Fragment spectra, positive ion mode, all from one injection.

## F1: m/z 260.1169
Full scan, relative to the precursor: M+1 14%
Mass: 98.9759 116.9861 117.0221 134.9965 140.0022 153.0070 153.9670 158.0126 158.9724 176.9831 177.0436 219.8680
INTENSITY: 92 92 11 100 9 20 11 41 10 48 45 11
Probably not a sample metabolite as such: calcium adduct ion, CaC10H22NO4+. Elutes at 2.5 min.

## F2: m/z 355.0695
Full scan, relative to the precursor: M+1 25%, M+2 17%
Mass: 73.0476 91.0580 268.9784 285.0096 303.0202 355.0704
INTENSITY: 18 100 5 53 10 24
Reads as siloxane background ion. Elutes at 2.4 min.

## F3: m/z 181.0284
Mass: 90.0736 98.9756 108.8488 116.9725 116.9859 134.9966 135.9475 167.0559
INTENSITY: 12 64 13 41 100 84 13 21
Reads as inorganic or metal-containing ion. The spectrum may be mixed. Elutes at 2.5 min.

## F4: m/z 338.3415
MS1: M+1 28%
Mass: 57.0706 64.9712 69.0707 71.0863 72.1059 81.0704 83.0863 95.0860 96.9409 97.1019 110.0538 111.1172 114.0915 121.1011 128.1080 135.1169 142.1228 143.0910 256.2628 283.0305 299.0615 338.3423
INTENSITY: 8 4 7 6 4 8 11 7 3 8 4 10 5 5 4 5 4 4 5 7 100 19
The ion is C22H44NO+. Some main peaks are unassigned, so the spectrum may be mixed. Elutes at 2.4 min.

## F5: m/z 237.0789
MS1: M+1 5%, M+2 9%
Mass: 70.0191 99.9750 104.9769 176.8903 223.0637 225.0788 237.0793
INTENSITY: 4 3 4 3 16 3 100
Ranked ion formulas (unconfirmed): C12H14ClN2O+ (44% of fragment height). Elutes at 2.5 min.

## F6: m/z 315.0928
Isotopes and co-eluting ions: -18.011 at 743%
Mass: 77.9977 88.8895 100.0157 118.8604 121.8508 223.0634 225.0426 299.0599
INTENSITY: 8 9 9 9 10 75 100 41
Reads as siloxane background ion. Elutes at 2.5 min.

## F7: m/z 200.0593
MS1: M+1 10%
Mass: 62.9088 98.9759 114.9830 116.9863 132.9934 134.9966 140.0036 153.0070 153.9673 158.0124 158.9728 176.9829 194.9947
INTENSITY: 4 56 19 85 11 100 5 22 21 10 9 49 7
Probably not a sample metabolite as such: calcium adduct ion, CaC8H13N2Na+. Elutes at 2.5 min.

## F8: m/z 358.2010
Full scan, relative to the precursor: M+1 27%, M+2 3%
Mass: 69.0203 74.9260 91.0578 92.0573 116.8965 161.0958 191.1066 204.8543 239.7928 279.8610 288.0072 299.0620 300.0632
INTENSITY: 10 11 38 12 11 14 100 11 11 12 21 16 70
C21H24O4, seen as [M+NH4]+; assigned to Bisphenol A diglycidyl ether, CC(C)(c1ccc(OCC2CO2)cc1)c1ccc(OCC2CO2)cc1. Some main peaks are unassigned, so the spectrum may be mixed. Elutes at 2.4 min.

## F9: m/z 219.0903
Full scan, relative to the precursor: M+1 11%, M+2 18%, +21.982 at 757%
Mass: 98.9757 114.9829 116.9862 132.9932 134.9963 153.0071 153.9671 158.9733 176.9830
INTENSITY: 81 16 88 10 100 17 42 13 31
Probably not a sample metabolite as such: calcium adduct ion, CaC8H19O4+. Elutes at 2.4 min.

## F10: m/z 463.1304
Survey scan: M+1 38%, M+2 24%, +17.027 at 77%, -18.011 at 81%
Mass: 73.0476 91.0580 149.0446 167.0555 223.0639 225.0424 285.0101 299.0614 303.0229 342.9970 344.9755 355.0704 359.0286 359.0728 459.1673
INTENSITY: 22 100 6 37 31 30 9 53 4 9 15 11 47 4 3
Best ion formula, uncertain: C23H22F3N2O3S+. Class: Organooxygen compounds. Elutes at 2.5 min.
Peaks: m/z 91.0580 C4H11S+ | m/z 149.0446 C6H10FOS+ | m/z 299.0614 C16H13NO3S+• | m/z 355.0704 C19H10F3N2O2+

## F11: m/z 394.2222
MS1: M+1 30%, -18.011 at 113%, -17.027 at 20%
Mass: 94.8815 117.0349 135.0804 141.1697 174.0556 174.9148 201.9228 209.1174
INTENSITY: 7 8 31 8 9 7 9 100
[M+NH4]+ of C21H28O6, probably Bisphenol A bis(2,3-dihydroxypropyl) ether, CC(C)(c1ccc(OCC(O)CO)cc1)c1ccc(OCC(O)CO)cc1. Class: Benzene and substituted derivatives. Elutes at 2.4 min.
Peaks: m/z 117.0349 C8H5O+ | m/z 135.0804 C9H11O+ | m/z 174.0556 C10H8NO2+ | m/z 209.1174 C12H17O3+ (*C(C)(C)c1ccc(OCC(O)CO)cc1)
Chance of each structure for C21H28O6 [M+NH4]+: Bisphenol A bis(2,3-dihydroxypropyl) ether, CC(C)(c1ccc(OCC(O)CO)cc1)c1ccc(OCC(O)CO)cc1 (0.84) | not listed (0.16)

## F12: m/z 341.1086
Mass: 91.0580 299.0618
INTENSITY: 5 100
Reads as siloxane background ion. Elutes at 2.5 min.

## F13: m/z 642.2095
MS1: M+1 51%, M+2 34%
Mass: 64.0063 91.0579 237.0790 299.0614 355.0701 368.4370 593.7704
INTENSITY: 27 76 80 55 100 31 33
Reads as siloxane background ion. Elutes at 2.4 min.

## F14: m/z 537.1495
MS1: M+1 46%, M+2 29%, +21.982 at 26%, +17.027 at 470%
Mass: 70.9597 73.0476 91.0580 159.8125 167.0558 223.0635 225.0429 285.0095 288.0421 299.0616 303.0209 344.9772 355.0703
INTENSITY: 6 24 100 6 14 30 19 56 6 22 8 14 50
Reads as siloxane background ion. Elutes at 2.5 min.

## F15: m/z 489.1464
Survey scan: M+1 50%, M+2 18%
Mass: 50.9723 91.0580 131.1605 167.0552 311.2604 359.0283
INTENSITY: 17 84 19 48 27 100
Reads as siloxane background ion. Elutes at 2.5 min.

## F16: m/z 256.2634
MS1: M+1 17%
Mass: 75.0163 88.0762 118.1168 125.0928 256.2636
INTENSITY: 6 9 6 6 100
The ion is C16H34NO+. Elutes at 2.5 min.

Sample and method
Source: Homo sapiens
Acquired on: Thermo Scientific Q Exactive Orbitrap
Treatment: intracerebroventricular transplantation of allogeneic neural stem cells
Time: 1 month after transplantation
Clinical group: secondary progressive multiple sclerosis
Material: cerebrospinal fluid
Method: lipidomics positive mode
Run details: time group: FU1
Study: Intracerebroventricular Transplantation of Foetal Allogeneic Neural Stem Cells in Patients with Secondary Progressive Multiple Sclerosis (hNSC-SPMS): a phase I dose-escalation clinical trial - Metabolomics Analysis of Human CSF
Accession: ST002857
